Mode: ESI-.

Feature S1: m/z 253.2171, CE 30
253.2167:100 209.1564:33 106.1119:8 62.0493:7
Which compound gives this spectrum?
Best ion formula, uncertain: C16H29O2-. The spectrum may be mixed. Retention 19.9 min.

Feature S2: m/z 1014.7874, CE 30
1014.7970:42[C61H109NO8P- (precursor)] 740.9628:20 597.7418:19 301.2170:100[C20H29O2-] 190.0151:18
Annotation?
C61H109NO8P-; most likely C61H110NO8P as [M-H]-. No structure assigned. Class: Glycerophospholipids. Retention 19.9 min.
Chance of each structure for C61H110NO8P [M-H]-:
- CCC=CCC=CCC=CCC=CCC=CCCCC(=O)OC(COC=CCCCCCCCCCCCCCCCCCCCCCCCCCC)COP(=O)(O)OCCNC(=O)CCCCCCC: 0.09
- CCC=CCC=CCC=CCC=CCC=CCCCC(=O)OC(COC=CCCCCCCCCCCCCCCCCCCCCCCCCCCCC)COP(=O)(O)OCCNC(=O)CCCCC: 0.06
- CCC=CCC=CCC=CCC=CCC=CCCCC(=O)OC(COC=CCCCCCCCCCCCCCCCCCCCCCC)COP(=O)(O)OCCNC(=O)CCCCCCCCCCC: 0.06
- CCC=CCC=CCC=CCC=CCC=CCCCC(=O)OC(COC=CCCCCCCCCCCCCCCCCCCCC)COP(=O)(O)OCCNC(=O)CCCCCCCCCCCCC: 0.06
- CCC=CCC=CCC=CCC=CCC=CCCCC(=O)OC(COC=CCCCCCCCCCCCCCCCCCC)COP(=O)(O)OCCNC(=O)CCCCCCCCCCCCCCC: 0.04
- not listed: 0.69

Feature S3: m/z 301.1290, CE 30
201.0671:20 121.0293:100[C7H5O2-] 87.0091:24[C3H3O3-] 59.0173:17 59.0138:94[C2H3O2-] 59.0106:21
Annotation?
The ion is C14H21O7-. A better scan would help confirm this. The spectrum may be mixed. Retention 19.9 min.

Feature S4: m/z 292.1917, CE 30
248.2019:60[C16H26NO- (loss of CO2)] 193.1607:77[C13H21O- (loss of C4H5NO2)] 61.9883:100 59.0139:39[C2H3O2-]
Best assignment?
Best ion formula, uncertain: C17H26NO3-. This ion alone may not settle the call. The spectrum may be mixed. Retention 19.9 min.

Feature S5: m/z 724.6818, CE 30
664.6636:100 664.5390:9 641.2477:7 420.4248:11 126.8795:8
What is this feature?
The ion is C45H90NO5-. Retention 19.9 min.

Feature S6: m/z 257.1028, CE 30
257.1035:100[C12H17O6- (precursor)] 153.0924:85[C9H13O2-] 97.0655:51[C6H9O-] 87.0089:40[C3H3O3-] 83.0504:38[C5H7O-] 59.0140:46[C2H3O2-]
What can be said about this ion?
C12H17O6-; most likely C12H18O6 as [M-H]-. No structure assigned. The spectrum may be mixed. Retention 19.9 min.

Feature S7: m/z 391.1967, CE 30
177.2075:6 96.9356:6 61.9883:9 60.0173:7 59.0138:100[C2H3O2-] 57.9283:6
Annotation?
Best ion formula, uncertain: C18H31O9-. A better scan would help confirm this. The spectrum may be mixed. Retention 19.9 min.

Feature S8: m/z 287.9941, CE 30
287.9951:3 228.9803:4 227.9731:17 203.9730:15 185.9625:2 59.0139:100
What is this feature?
Neutral losses: C2H4O2 to 227.9731. Tentative formulas, best first: C8H8N3O5P2- 0.67. The first would be C8H9N3O5P2 as [M-H]-. Under C8H8N3O5P2-: assigned ions: 227.9731 C6H4N3O3P2-, 203.9730 C4H4N3O3P2-, 59.0139 C2H3O2-. Retention 19.9 min.

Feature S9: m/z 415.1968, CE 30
244.9759:27 219.8449:19 87.0085:24[C3H3O3-] 59.0138:100[C2H3O2-]
Annotation?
Best ion formula, uncertain: C20H31O9-. The spectrum may be mixed. Retention 19.9 min.

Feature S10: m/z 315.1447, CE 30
315.1435:19[C15H23O7- (precursor)] 255.2339:22 182.8168:14 91.0232:14 87.0090:16[C3H3O3-] 73.0289:15[C3H5O2-] 59.0138:100[C2H3O2-] 53.0304:14
What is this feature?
The ion is C15H23O7-. A better scan would help confirm this. Retention 19.9 min.

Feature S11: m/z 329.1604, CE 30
329.1616:58[C16H25O7- (precursor)] 274.9044:26 195.1312:19 87.0090:39[C3H3O3-] 59.0139:100[C2H3O2-]
Annotation?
Best ion formula, uncertain: C16H25O7-. The spectrum may be mixed. Retention 19.9 min.

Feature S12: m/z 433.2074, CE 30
252.2323:22 244.9767:100 143.0714:37[C7H11O3-] 99.0458:30[C5H7O2-] 87.0092:31[C3H3O3-] 73.0292:29[C3H5O2-] 59.0139:69[C2H3O2-]
What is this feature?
Best ion formula, uncertain: C20H33O10-. A better scan would help confirm this. The spectrum may be mixed. Retention 19.9 min.

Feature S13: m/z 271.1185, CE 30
271.1196:100[C13H19O6- (precursor)] 103.8965:27 87.0088:43[C3H3O3-] 59.0137:56[C2H3O2-]
What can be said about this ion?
Best ion formula, uncertain: C13H19O6-. Retention 19.9 min.

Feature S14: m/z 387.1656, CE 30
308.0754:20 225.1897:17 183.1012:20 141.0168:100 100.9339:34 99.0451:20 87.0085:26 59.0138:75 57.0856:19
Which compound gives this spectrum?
Best ion formula, uncertain: C18H27O9-. A better scan would help confirm this. Much of the strong signal is not assigned to this ion. The spectrum may be mixed. Retention 19.9 min.

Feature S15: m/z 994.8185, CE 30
994.8159:54[C59H113NO8P- (precursor)] 421.8325:6 361.7648:6 281.2482:24[C18H33O2-] 280.2372:10 279.2328:100[C18H31O2-] 268.3070:6 267.2339:18 145.9732:6 121.8556:6
What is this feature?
[M-H]- of C59H114NO8P; a weak lead is CCCCCC=CCC=CCCCCCCCC(=O)OC(COCCCCCCCCCCCCCCCCCCCC)COP(=O)(O)OCCNC(=O)CCCCCCCCCCCCCCC or something close to it. Class: Glycerophospholipids. Retention 19.9 min.
Chance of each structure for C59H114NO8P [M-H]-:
- CCCCCC=CCC=CCCCCCCCC(=O)OC(COCCCCCCCCCCCCCCCCCC)COP(=O)(O)OCCNC(=O)CCCCCCCCCCCCCCCCC: 0.25
- CCCCCC=CCC=CCCCCCCCC(=O)OC(COCCCCCCCCCCCCCCCCCCCC)COP(=O)(O)OCCNC(=O)CCCCCCCCCCCCCCC: 0.20
- not listed: 0.55

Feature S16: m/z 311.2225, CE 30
311.2219:54[C18H31O4- (precursor)] 267.1981:34 223.2072:100[C15H27O- (loss of C3H4O3)] 54.0098:23
What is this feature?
Best ion formula, uncertain: C18H31O4-. The spectrum may be mixed. Retention 19.9 min.

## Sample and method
Organism or sample type: Caenorhabditis elegans
Instrument: Thermo Orbitrap ID-X Tribrid
Study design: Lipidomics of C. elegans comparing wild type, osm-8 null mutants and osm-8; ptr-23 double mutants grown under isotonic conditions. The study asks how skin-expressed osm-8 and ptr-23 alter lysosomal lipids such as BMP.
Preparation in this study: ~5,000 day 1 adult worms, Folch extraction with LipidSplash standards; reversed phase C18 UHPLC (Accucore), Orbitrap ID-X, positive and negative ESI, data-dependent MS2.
Run details: time: day 1 adult; material: whole worms (day 1 adults); medium: NGM plates with OP50, 51 mM NaCl; genotype: wild type; method: negative mode lipidomics, C18
Title: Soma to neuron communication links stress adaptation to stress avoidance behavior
